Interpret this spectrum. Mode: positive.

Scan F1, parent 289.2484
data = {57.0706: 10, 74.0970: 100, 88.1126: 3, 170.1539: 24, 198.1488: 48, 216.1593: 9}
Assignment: Best ion formula, uncertain: C15H33N2O3+. (p = 0.51). It comes off at 296 s.
Annotated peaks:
- 216.1593: C11H22NO3+ (loss of C4H11N)
- 170.1539: C10H20NO+
- 74.0970: C4H12N+
- 57.0706: C4H9+

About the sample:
Source given for the study: environmental samples
MS platform: Q Exactive
Method: LC-MS/MS positive mode, Q Exactive
Material: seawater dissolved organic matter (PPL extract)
Setting: shipboard incubation experiment
Project: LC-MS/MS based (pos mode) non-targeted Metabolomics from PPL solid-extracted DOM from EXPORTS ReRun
